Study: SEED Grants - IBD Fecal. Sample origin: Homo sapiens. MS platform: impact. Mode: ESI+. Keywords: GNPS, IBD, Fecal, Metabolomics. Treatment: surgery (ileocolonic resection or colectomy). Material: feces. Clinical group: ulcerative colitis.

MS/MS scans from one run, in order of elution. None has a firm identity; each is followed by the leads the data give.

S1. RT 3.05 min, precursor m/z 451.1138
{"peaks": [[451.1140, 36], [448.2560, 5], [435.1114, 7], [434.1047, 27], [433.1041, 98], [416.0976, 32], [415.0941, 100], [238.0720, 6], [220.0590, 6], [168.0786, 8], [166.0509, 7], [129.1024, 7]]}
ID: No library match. Ranked ion formulas (unconfirmed): C23H19N2O8+ (score 0.37, explains 79%). Losses from the precursor: H2O to 433.1041, 2 H2O to 415.0941.

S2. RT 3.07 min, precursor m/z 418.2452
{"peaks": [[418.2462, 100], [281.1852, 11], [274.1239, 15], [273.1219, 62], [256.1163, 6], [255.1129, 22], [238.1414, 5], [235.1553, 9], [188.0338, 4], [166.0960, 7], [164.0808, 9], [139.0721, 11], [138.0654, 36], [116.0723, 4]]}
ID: Tentatively O=C1CC2(CCCC2)C(O)C(=O)N1CCCCN1CCN(c2ncc(O)cn2)CC1 (C21H31N5O4, [M+H]+).
Peak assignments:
- 418.2462: precursor
- 281.1852: C15H25N2O3+ loss of C6H7N3O
- 255.1129: C15H15N2O2+ loss of C6H17N3O2
- 235.1553: C12H19N4O+ loss of C9H13NO3
- 188.0338: C10H6NO3+
- 166.0960: C8H12N3O+
- 164.0808: C8H10N3O+
- 139.0721: C3H11N2O4+
- 138.0654: C6H8N3O+
Structure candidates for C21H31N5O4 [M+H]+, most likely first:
- O=C1CC2(CCCC2)C(O)C(=O)N1CCCCN1CCN(c2ncc(O)cn2)CC1: 0.57
- none of these: 0.43

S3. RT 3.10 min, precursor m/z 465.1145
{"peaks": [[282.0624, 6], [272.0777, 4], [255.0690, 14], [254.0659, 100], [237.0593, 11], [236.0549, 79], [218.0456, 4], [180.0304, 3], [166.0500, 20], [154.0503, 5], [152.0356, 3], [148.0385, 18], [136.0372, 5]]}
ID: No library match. Ranked ion formulas (unconfirmed): C20H21N2O11+ (score 0.63, explains 97%); C21H25N2O6S2+ (score 0.28, explains 100%). If right, neutral C20H20N2O11, [M+H]+. Assuming C20H21N2O11+: assigned ions: 282.0624 C12H12NO7+, 254.0659 C11H12NO6+, 236.0549 C11H10NO5+, 218.0456 C11H8NO4+, 166.0500 C8H8NO3+, 154.0503 C7H8NO3+, 148.0385 C8H6NO2+.

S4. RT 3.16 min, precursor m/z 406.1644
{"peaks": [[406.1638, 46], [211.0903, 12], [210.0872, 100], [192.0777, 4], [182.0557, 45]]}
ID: Ion formula probably C19H25ClN5O3+.
Peak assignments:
- 406.1638: precursor
- 210.0872: C9H12N3O3+ loss of C10H13ClN2
- 182.0557: C7H8N3O3+

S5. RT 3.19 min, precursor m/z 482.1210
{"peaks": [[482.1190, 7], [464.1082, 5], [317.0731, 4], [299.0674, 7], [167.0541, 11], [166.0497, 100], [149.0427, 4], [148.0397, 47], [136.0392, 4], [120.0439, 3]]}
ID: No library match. Ranked ion formulas (unconfirmed): C21H25NO10P+ (score 0.82, explains 92%). If right, neutral C21H24NO10P, [M+H]+. Assuming C21H25NO10P+: fragments: 464.1082 C21H23NO9P+, 299.0674 C13H16O6P+, 166.0497 C8H8NO3+, 148.0397 C8H6NO2+.

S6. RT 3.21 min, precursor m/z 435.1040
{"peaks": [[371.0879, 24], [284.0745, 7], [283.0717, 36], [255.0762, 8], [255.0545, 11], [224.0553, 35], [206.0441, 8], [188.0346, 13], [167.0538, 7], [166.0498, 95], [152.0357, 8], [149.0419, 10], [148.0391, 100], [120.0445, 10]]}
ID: Likely formula C19H18N2O10 ([M+H]+, ion C19H19N2O10+).
Peak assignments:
- 371.0879: C18H15N2O7+ loss of CH2O2 + H2O
- 283.0717: C15H11N2O4+ loss of C4H8O6
- 255.0762: C14H11N2O3+ loss of C5H8O7
- 224.0553: C10H10NO5+
- 206.0441: C10H8NO4+
- 188.0346: C10H6NO3+
- 166.0498: C8H8NO3+
- 148.0391: C8H6NO2+
- 120.0445: C7H6NO+

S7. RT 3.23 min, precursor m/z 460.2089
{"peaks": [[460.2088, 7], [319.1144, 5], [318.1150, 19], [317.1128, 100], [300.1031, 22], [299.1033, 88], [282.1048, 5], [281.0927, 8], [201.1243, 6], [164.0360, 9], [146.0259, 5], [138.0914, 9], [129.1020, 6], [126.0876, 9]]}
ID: Ion formula probably C23H30N3O7+.
Peak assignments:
- 460.2088: precursor
- 317.1128: C16H17N2O5+ loss of C7H13NO2
- 300.1031: C20H14NO2+ loss of C3H16N2O5
- 299.1033: C16H15N2O4+ loss of C7H15NO3
- 281.0927: C16H13N2O3+ loss of C7H17NO4
- 201.1243: C9H17N2O3+
- 138.0914: C8H12NO+
- 129.1020: C6H13N2O+

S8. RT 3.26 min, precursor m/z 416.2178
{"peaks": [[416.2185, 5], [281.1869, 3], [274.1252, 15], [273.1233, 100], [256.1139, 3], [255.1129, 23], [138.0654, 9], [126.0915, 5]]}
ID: Ion formula probably C22H30N3O5+.
Peak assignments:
- 416.2185: precursor
- 273.1233: C15H17N2O3+ loss of C7H13NO2
- 255.1129: C15H15N2O2+ loss of C7H15NO3
- 138.0654: C6H8N3O+
- 126.0915: C7H12NO+
